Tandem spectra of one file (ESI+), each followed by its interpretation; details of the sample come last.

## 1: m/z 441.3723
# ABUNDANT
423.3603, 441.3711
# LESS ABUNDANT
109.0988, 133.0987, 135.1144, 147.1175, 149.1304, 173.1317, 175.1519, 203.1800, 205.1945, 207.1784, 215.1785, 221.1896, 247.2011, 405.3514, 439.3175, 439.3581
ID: Ion formula C30H49O2+; adduct and structure open. Retention time: 8.1 min.

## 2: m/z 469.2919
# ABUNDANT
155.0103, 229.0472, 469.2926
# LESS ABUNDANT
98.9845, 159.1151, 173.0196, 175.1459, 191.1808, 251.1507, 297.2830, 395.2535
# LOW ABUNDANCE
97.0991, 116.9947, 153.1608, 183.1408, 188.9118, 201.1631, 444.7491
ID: Likely the lipid LPG O-16:1 (C22H45O8P, [M+H]+). Confidence 0.89. Retention time: 8.3 min.
Assigned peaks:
  98.9845 H4O4P+
  155.0103 C3H8O5P+
  173.0196 C3H10O6P+
  201.1631 C15H21+
  229.0472 C6H14O7P+
  395.2535 C19H40O6P+ (C3H6O2 lost)
  469.2926 C22H46O8P+ (precursor)

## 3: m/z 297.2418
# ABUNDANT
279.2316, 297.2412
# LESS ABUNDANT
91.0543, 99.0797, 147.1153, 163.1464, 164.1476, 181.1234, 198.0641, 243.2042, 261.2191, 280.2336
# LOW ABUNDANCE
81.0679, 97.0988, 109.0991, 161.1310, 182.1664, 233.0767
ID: Ion formula C18H33O3+; adduct and structure open. A better scan would help confirm this. Confidence 0.98. Retention time: 8.2 min.
Assigned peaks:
  91.0543 C7H7+
  99.0797 C6H11O+ (C12H22O2 lost)
  147.1153 C11H15+ (C7H18O3 lost)
  261.2191 C18H29O+ (2 H2O lost)
  279.2316 C18H31O2+ (H2O lost)
  297.2412 C18H33O3+ (precursor)

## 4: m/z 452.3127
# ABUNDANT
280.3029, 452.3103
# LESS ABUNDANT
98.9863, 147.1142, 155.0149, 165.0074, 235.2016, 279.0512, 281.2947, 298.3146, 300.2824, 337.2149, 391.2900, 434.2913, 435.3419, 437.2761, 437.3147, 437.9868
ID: Best ion formula, uncertain: C22H47NO6P+. A better scan would help confirm this. Retention time: 8.2 min.

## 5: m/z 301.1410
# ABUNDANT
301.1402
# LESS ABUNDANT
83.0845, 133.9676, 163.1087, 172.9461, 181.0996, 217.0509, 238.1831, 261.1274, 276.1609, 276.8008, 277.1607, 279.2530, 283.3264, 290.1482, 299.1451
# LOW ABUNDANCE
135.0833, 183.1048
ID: Best ion formula, uncertain: C16H22NaO4+. A better scan would help confirm this. Retention time: 8.1 min.

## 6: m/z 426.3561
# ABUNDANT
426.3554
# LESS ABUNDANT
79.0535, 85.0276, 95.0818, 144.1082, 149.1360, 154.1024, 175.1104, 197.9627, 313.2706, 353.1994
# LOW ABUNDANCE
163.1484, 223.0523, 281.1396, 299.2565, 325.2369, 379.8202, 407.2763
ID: Ion formula C25H48NO4+; adduct and structure open. A better scan would help confirm this. Retention time: 8.2 min.

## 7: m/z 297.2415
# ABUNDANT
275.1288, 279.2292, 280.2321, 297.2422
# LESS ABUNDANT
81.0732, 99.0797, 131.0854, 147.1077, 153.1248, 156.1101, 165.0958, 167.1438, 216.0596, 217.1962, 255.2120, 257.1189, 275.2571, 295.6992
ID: A weak lead: FA 18:2;O, C18H32O3, [M+H]+. Retention time: 8.2 min.

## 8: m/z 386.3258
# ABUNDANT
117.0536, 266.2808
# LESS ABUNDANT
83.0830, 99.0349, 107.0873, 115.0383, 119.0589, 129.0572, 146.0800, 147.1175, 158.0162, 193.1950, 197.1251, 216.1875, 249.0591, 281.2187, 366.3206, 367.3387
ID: Fragments with one fitting formula: 146.0800 C6H12NO3+, 117.0536 C5H9O3+, 115.0383 C5H7O3+. No formula scored well. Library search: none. Retention time: 8.3 min.

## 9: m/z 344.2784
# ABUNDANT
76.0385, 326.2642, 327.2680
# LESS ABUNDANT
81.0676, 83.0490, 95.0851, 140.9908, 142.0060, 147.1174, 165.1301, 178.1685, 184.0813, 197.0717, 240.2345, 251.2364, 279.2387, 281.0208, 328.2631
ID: Ion formula C19H38NO4+; adduct and structure open. Retention time: 8.2 min.

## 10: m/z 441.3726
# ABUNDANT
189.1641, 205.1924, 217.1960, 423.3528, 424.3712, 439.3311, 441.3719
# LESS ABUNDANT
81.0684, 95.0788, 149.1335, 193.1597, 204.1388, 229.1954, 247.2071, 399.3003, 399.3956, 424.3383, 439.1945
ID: Best ion formula, uncertain: C30H49O2+. A better scan would help confirm this. Some main peaks are unassigned, so the spectrum may be mixed. Retention time: 8.2 min.

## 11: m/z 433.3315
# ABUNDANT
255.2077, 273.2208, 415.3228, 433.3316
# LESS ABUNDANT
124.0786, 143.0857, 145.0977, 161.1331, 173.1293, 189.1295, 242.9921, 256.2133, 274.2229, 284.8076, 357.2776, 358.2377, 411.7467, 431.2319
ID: Ion formula C27H45O4+; adduct and structure open. A better scan would help confirm this. Retention time: 8.2 min.

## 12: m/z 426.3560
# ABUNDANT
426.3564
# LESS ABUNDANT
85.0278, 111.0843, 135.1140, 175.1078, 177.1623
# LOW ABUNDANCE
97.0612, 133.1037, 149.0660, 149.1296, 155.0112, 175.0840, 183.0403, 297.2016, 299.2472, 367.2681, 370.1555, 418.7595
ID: Best ion formula, uncertain: C25H48NO4+. A better scan would help confirm this. Retention time: 8.2 min.

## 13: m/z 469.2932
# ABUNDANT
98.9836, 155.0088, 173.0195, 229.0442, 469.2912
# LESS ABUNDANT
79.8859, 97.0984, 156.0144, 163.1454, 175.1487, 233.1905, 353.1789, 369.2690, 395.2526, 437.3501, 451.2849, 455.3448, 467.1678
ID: Likely the lipid LPG O-16:1 (C22H45O8P, [M+H]+). A better scan would help confirm this. Confidence 0.88. Retention time: 8.3 min.
Assigned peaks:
  98.9836 H4O4P+
  155.0088 C3H8O5P+
  173.0195 C3H10O6P+
  395.2526 C19H40O6P+ (C3H6O2 lost)
  469.2912 C22H46O8P+ (precursor)

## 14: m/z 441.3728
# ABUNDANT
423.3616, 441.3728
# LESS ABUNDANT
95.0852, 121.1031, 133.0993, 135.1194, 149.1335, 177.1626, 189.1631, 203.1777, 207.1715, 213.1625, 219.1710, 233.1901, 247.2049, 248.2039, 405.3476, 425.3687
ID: Ion formula C30H49O2+; adduct and structure open. Retention time: 8.1 min.

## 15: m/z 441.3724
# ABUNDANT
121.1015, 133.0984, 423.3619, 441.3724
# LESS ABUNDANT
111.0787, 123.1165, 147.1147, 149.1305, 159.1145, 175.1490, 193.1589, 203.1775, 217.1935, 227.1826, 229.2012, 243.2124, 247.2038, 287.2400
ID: Ion formula C30H49O2+; adduct and structure open. Retention time: 8.1 min.

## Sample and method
Acquired on: maXis
Run details: run type: pooled QC
Study: CalTech murine model autism study
